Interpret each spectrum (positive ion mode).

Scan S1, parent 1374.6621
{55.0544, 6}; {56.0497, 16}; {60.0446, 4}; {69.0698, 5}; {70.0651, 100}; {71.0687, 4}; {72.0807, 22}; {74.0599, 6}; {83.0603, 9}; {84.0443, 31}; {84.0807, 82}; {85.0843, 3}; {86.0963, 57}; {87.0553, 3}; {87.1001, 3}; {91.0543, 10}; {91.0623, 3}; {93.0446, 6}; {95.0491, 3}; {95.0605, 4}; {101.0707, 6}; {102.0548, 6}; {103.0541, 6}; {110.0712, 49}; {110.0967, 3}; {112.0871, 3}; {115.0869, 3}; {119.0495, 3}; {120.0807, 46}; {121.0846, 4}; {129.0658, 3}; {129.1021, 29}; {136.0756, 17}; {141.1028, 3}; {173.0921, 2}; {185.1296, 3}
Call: Small ions: 136.0756 C8H10NO+, 129.1021 C6H13N2O+, 120.0807 C8H10N+, 110.0712 C5H8N3+, 103.0541 C8H7+, 102.0548 C4H8NO2+, 101.0707 C4H9N2O+, 93.0446 C5H5N2+, 91.0543 C7H7+, 86.0963 C5H12N+, 84.0807 C5H10N+, 84.0443 C4H6NO+, 83.0603 C4H7N2+, 74.0599 C3H8NO+, 72.0807 C4H10N+, 70.0651 C4H8N+, 69.0698 C5H9+, 56.0497 C3H6N+, 55.0544 C4H7+. Possible markers: 136.0756 (tyrosine immonium), 120.0807 (phenylalanine immonium), 110.0712 (histidine immonium). RT = 324 s

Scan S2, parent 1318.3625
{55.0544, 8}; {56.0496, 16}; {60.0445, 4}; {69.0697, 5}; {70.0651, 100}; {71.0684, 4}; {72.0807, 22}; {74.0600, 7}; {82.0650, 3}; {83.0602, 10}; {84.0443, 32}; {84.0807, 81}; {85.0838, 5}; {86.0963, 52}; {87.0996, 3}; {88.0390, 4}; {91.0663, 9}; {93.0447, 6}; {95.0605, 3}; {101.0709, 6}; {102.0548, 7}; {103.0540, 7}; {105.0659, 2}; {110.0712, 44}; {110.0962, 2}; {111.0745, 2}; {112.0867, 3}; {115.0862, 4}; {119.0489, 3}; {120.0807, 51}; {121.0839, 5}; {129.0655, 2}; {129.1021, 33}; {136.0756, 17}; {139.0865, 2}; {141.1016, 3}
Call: Small ions: 136.0756 C8H10NO+, 129.1021 C6H13N2O+, 120.0807 C8H10N+, 110.0712 C5H8N3+, 103.0540 C8H7+, 102.0548 C4H8NO2+, 101.0709 C4H9N2O+, 93.0447 C5H5N2+, 86.0963 C5H12N+, 84.0807 C5H10N+, 84.0443 C4H6NO+, 83.0602 C4H7N2+, 74.0600 C3H8NO+, 72.0807 C4H10N+, 70.0651 C4H8N+, 69.0697 C5H9+, 56.0496 C3H6N+, 55.0544 C4H7+. Possible markers: 136.0756 (tyrosine immonium), 120.0807 (phenylalanine immonium), 110.0712 (histidine immonium). RT = 325 s

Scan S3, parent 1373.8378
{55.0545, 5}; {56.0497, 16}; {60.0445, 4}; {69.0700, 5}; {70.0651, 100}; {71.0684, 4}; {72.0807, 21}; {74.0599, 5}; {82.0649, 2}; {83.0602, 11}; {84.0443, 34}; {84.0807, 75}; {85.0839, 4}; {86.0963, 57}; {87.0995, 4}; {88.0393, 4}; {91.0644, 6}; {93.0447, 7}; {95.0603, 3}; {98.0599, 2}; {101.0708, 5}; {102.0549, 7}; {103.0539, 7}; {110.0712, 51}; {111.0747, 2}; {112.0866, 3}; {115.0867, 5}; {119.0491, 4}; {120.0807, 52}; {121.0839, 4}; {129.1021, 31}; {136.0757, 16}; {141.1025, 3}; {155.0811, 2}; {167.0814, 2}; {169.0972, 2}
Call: Small ions: 136.0757 C8H10NO+, 129.1021 C6H13N2O+, 120.0807 C8H10N+, 110.0712 C5H8N3+, 103.0539 C8H7+, 102.0549 C4H8NO2+, 93.0447 C5H5N2+, 86.0963 C5H12N+, 84.0807 C5H10N+, 84.0443 C4H6NO+, 83.0602 C4H7N2+, 74.0599 C3H8NO+, 72.0807 C4H10N+, 70.0651 C4H8N+, 69.0700 C5H9+, 56.0497 C3H6N+, 55.0545 C4H7+. Possible markers: 136.0757 (tyrosine immonium), 120.0807 (phenylalanine immonium), 110.0712 (histidine immonium). RT = 325 s

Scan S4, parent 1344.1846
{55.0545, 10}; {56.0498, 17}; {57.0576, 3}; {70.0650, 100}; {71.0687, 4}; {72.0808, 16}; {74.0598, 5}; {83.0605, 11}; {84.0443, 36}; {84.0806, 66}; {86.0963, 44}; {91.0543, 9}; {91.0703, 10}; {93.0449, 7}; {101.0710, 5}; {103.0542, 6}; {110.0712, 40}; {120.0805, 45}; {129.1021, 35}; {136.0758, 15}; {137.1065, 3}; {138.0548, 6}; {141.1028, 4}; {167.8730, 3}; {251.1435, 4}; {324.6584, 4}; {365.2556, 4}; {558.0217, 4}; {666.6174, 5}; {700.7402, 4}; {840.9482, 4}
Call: Small ions: 138.0548 C7H8NO2+, 136.0758 C8H10NO+, 129.1021 C6H13N2O+, 120.0805 C8H10N+, 110.0712 C5H8N3+, 103.0542 C8H7+, 93.0449 C5H5N2+, 91.0543 C7H7+, 86.0963 C5H12N+, 84.0806 C5H10N+, 84.0443 C4H6NO+, 83.0605 C4H7N2+, 72.0808 C4H10N+, 70.0650 C4H8N+, 56.0498 C3H6N+, 55.0545 C4H7+. Possible markers: 136.0758 (tyrosine immonium), 120.0805 (phenylalanine immonium), 110.0712 (histidine immonium). RT = 326 s

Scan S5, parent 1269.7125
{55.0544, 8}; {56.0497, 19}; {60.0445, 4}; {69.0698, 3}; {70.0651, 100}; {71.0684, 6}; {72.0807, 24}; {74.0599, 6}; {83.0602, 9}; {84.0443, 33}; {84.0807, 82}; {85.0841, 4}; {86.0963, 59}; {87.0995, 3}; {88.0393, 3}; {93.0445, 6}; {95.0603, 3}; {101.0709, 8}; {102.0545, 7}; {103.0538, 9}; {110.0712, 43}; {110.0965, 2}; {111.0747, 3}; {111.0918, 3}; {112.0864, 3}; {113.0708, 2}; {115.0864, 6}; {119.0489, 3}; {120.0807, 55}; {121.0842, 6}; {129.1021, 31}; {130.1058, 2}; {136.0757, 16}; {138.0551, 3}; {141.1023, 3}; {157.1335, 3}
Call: Small ions: 136.0757 C8H10NO+, 129.1021 C6H13N2O+, 120.0807 C8H10N+, 115.0864 C5H11N2O+, 110.0712 C5H8N3+, 103.0538 C8H7+, 102.0545 C4H8NO2+, 101.0709 C4H9N2O+, 93.0445 C5H5N2+, 86.0963 C5H12N+, 84.0807 C5H10N+, 84.0443 C4H6NO+, 83.0602 C4H7N2+, 74.0599 C3H8NO+, 72.0807 C4H10N+, 70.0651 C4H8N+, 56.0497 C3H6N+, 55.0544 C4H7+. Possible markers: 136.0757 (tyrosine immonium), 120.0807 (phenylalanine immonium), 110.0712 (histidine immonium). RT = 326 s

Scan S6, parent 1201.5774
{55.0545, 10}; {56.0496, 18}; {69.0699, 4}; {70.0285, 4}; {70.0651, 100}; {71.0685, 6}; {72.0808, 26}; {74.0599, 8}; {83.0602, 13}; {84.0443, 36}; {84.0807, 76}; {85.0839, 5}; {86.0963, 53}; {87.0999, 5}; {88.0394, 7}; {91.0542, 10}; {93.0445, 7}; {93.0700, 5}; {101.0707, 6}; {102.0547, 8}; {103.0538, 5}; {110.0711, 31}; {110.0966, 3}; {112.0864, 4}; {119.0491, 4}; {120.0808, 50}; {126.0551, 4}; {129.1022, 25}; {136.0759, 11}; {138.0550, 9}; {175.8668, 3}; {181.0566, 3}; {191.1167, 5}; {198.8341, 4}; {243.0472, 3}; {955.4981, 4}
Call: Small ions: 138.0550 C7H8NO2+, 136.0759 C8H10NO+, 129.1022 C6H13N2O+, 120.0808 C8H10N+, 110.0711 C5H8N3+, 102.0547 C4H8NO2+, 101.0707 C4H9N2O+, 93.0700 C7H9+, 93.0445 C5H5N2+, 91.0542 C7H7+, 88.0394 C3H6NO2+, 86.0963 C5H12N+, 84.0807 C5H10N+, 84.0443 C4H6NO+, 83.0602 C4H7N2+, 74.0599 C3H8NO+, 72.0808 C4H10N+, 70.0651 C4H8N+, 56.0496 C3H6N+, 55.0545 C4H7+. Possible markers: 120.0808 (phenylalanine immonium), 110.0711 (histidine immonium), 86.0963 (leucine or isoleucine immonium). RT = 326 s

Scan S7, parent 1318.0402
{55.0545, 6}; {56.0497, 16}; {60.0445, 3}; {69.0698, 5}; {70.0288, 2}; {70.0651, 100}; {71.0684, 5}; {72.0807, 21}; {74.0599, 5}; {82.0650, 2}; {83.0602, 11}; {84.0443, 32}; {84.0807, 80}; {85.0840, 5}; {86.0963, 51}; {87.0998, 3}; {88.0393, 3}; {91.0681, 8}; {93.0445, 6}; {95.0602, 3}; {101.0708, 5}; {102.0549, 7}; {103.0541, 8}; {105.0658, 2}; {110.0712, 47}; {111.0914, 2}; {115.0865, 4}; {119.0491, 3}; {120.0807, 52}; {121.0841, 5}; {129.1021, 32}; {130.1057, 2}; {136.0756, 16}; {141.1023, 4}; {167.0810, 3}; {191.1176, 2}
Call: Small ions: 136.0756 C8H10NO+, 129.1021 C6H13N2O+, 120.0807 C8H10N+, 110.0712 C5H8N3+, 103.0541 C8H7+, 102.0549 C4H8NO2+, 93.0445 C5H5N2+, 86.0963 C5H12N+, 84.0807 C5H10N+, 84.0443 C4H6NO+, 83.0602 C4H7N2+, 72.0807 C4H10N+, 70.0651 C4H8N+, 56.0497 C3H6N+, 55.0545 C4H7+. Possible markers: 136.0756 (tyrosine immonium), 120.0807 (phenylalanine immonium), 110.0712 (histidine immonium). RT = 327 s

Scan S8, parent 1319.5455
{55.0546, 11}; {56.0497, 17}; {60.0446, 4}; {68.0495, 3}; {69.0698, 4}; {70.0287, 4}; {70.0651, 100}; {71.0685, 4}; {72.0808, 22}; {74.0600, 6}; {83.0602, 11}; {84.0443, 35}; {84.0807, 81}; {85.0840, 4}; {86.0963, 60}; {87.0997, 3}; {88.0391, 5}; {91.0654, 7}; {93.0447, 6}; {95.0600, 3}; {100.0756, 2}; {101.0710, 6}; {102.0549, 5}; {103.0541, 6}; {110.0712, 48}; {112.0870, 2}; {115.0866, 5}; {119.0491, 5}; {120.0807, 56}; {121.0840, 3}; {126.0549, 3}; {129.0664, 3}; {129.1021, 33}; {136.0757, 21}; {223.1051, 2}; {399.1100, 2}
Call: Small ions: 136.0757 C8H10NO+, 129.1021 C6H13N2O+, 120.0807 C8H10N+, 115.0866 C5H11N2O+, 110.0712 C5H8N3+, 103.0541 C8H7+, 101.0710 C4H9N2O+, 93.0447 C5H5N2+, 86.0963 C5H12N+, 84.0807 C5H10N+, 84.0443 C4H6NO+, 83.0602 C4H7N2+, 74.0600 C3H8NO+, 72.0808 C4H10N+, 70.0651 C4H8N+, 56.0497 C3H6N+, 55.0546 C4H7+. Possible markers: 136.0757 (tyrosine immonium), 120.0807 (phenylalanine immonium), 110.0712 (histidine immonium). RT = 328 s

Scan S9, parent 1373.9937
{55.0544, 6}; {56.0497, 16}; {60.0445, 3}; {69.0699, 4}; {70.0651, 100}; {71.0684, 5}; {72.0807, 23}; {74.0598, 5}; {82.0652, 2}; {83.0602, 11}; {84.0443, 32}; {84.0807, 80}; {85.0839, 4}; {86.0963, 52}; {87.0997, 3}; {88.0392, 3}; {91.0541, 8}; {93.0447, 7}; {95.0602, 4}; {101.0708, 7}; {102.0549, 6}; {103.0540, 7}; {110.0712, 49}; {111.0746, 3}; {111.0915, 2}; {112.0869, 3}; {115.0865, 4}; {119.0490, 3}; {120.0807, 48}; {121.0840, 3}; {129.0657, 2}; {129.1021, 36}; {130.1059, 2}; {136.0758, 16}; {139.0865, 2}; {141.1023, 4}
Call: Small ions: 136.0758 C8H10NO+, 129.1021 C6H13N2O+, 120.0807 C8H10N+, 110.0712 C5H8N3+, 103.0540 C8H7+, 102.0549 C4H8NO2+, 101.0708 C4H9N2O+, 93.0447 C5H5N2+, 91.0541 C7H7+, 86.0963 C5H12N+, 84.0807 C5H10N+, 84.0443 C4H6NO+, 83.0602 C4H7N2+, 74.0598 C3H8NO+, 72.0807 C4H10N+, 70.0651 C4H8N+, 56.0497 C3H6N+, 55.0544 C4H7+. Possible markers: 136.0758 (tyrosine immonium), 120.0807 (phenylalanine immonium), 110.0712 (histidine immonium). RT = 328 s

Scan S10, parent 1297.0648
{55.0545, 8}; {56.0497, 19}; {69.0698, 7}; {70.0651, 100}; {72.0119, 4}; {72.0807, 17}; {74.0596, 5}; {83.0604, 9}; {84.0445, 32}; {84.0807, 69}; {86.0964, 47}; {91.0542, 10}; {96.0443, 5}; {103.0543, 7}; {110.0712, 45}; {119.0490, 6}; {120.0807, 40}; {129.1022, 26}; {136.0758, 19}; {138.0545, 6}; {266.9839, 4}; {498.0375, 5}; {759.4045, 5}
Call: Small ions: 138.0545 C7H8NO2+, 136.0758 C8H10NO+, 129.1022 C6H13N2O+, 120.0807 C8H10N+, 110.0712 C5H8N3+, 103.0543 C8H7+, 91.0542 C7H7+, 86.0964 C5H12N+, 84.0807 C5H10N+, 84.0445 C4H6NO+, 83.0604 C4H7N2+, 72.0807 C4H10N+, 70.0651 C4H8N+, 69.0698 C5H9+, 56.0497 C3H6N+, 55.0545 C4H7+. Possible markers: 136.0758 (tyrosine immonium), 120.0807 (phenylalanine immonium), 110.0712 (histidine immonium). RT = 328 s

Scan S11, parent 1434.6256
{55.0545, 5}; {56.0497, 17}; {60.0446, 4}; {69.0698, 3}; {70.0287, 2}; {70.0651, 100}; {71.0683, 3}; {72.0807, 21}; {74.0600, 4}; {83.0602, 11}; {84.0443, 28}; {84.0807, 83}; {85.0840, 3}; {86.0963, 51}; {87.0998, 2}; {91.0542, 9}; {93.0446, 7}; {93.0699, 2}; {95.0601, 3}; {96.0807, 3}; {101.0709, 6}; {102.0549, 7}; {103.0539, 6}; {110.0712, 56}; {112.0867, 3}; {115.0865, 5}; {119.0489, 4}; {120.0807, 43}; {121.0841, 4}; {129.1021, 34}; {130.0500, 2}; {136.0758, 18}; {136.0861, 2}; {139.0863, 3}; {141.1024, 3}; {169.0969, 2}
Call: Small ions: 136.0758 C8H10NO+, 129.1021 C6H13N2O+, 120.0807 C8H10N+, 115.0865 C5H11N2O+, 110.0712 C5H8N3+, 103.0539 C8H7+, 102.0549 C4H8NO2+, 101.0709 C4H9N2O+, 93.0446 C5H5N2+, 91.0542 C7H7+, 86.0963 C5H12N+, 84.0807 C5H10N+, 84.0443 C4H6NO+, 83.0602 C4H7N2+, 72.0807 C4H10N+, 70.0651 C4H8N+, 56.0497 C3H6N+. Possible markers: 136.0758 (tyrosine immonium), 120.0807 (phenylalanine immonium), 110.0712 (histidine immonium). RT = 329 s

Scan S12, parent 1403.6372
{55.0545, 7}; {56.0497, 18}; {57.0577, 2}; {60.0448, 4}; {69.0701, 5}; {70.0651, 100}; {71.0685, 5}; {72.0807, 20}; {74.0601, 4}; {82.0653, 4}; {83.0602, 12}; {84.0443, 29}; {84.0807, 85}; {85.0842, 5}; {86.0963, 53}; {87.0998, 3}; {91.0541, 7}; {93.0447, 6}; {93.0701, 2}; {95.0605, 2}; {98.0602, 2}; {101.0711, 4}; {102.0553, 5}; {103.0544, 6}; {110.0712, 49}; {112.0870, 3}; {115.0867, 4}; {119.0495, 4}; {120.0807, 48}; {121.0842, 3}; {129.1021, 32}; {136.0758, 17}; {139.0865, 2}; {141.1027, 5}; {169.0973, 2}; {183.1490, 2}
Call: Small ions: 136.0758 C8H10NO+, 129.1021 C6H13N2O+, 120.0807 C8H10N+, 110.0712 C5H8N3+, 103.0544 C8H7+, 93.0447 C5H5N2+, 91.0541 C7H7+, 86.0963 C5H12N+, 84.0807 C5H10N+, 84.0443 C4H6NO+, 83.0602 C4H7N2+, 72.0807 C4H10N+, 70.0651 C4H8N+, 56.0497 C3H6N+, 55.0545 C4H7+. Possible markers: 136.0758 (tyrosine immonium), 120.0807 (phenylalanine immonium), 110.0712 (histidine immonium). RT = 329 s

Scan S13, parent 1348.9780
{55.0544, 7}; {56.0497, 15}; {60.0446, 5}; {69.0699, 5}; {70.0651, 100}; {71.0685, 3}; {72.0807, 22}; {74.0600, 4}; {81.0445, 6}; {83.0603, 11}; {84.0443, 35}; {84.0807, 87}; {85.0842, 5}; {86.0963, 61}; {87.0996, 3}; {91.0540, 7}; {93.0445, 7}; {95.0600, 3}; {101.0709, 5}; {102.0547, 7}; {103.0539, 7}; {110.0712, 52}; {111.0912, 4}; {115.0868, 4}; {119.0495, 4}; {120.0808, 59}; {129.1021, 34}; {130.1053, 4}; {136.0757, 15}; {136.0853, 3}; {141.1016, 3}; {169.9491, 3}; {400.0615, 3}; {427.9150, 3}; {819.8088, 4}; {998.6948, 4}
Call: Small ions: 136.0757 C8H10NO+, 129.1021 C6H13N2O+, 120.0808 C8H10N+, 110.0712 C5H8N3+, 103.0539 C8H7+, 102.0547 C4H8NO2+, 101.0709 C4H9N2O+, 93.0445 C5H5N2+, 91.0540 C7H7+, 86.0963 C5H12N+, 84.0807 C5H10N+, 84.0443 C4H6NO+, 83.0603 C4H7N2+, 81.0445 C4H5N2+, 72.0807 C4H10N+, 70.0651 C4H8N+, 69.0699 C5H9+, 56.0497 C3H6N+, 55.0544 C4H7+. Possible markers: 136.0757 (tyrosine immonium), 120.0808 (phenylalanine immonium), 110.0712 (histidine immonium). RT = 329 s

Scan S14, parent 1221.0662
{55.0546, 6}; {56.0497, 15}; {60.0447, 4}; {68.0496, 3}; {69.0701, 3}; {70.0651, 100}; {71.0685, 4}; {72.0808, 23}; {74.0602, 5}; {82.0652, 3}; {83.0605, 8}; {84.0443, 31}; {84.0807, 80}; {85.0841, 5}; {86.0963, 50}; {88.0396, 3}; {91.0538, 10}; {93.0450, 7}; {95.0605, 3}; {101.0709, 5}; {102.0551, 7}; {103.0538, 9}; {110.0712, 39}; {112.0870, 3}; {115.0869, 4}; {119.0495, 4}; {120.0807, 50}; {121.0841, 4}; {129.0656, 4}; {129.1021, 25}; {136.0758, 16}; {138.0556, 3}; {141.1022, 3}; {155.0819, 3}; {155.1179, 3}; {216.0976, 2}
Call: Small ions: 136.0758 C8H10NO+, 129.1021 C6H13N2O+, 120.0807 C8H10N+, 110.0712 C5H8N3+, 103.0538 C8H7+, 102.0551 C4H8NO2+, 93.0450 C5H5N2+, 91.0538 C7H7+, 86.0963 C5H12N+, 84.0807 C5H10N+, 84.0443 C4H6NO+, 83.0605 C4H7N2+, 74.0602 C3H8NO+, 72.0808 C4H10N+, 70.0651 C4H8N+, 56.0497 C3H6N+, 55.0546 C4H7+. Possible markers: 136.0758 (tyrosine immonium), 120.0807 (phenylalanine immonium), 110.0712 (histidine immonium). RT = 330 s

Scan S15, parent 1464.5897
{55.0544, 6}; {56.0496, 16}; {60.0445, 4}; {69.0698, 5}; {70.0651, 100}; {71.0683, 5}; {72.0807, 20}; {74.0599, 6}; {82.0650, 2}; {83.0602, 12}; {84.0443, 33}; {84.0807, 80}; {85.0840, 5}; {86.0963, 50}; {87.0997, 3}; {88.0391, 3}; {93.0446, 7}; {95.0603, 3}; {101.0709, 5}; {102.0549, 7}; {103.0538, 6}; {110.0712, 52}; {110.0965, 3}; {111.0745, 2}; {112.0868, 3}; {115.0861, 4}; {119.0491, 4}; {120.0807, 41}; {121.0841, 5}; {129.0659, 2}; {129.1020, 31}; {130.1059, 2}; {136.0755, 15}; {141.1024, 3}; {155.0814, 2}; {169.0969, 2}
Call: Small ions: 136.0755 C8H10NO+, 129.1020 C6H13N2O+, 120.0807 C8H10N+, 110.0712 C5H8N3+, 103.0538 C8H7+, 102.0549 C4H8NO2+, 93.0446 C5H5N2+, 86.0963 C5H12N+, 84.0807 C5H10N+, 84.0443 C4H6NO+, 83.0602 C4H7N2+, 74.0599 C3H8NO+, 72.0807 C4H10N+, 70.0651 C4H8N+, 56.0496 C3H6N+, 55.0544 C4H7+. Possible markers: 120.0807 (phenylalanine immonium), 110.0712 (histidine immonium), 86.0963 (leucine or isoleucine immonium). RT = 330 s

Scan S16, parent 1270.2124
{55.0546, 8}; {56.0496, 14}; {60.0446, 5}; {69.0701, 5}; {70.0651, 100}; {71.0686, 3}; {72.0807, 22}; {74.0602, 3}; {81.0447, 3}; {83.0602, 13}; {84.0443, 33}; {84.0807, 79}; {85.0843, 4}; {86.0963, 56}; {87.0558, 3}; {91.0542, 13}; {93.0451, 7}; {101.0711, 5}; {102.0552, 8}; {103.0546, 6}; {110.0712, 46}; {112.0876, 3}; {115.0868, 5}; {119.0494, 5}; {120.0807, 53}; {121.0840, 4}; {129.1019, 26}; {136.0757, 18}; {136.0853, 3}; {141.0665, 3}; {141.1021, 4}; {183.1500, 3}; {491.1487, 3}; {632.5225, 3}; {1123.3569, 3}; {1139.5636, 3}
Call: Small ions: 136.0757 C8H10NO+, 129.1019 C6H13N2O+, 120.0807 C8H10N+, 115.0868 C5H11N2O+, 110.0712 C5H8N3+, 103.0546 C8H7+, 102.0552 C4H8NO2+, 93.0451 C5H5N2+, 91.0542 C7H7+, 86.0963 C5H12N+, 84.0807 C5H10N+, 84.0443 C4H6NO+, 83.0602 C4H7N2+, 72.0807 C4H10N+, 70.0651 C4H8N+, 60.0446 C2H6NO+, 56.0496 C3H6N+, 55.0546 C4H7+. Possible markers: 136.0757 (tyrosine immonium), 120.0807 (phenylalanine immonium), 110.0712 (histidine immonium). RT = 331 s

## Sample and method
Species: Mus musculus
MS platform: Q Exactive
This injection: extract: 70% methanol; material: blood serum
Dataset: BAAT knockout mouse metabolome
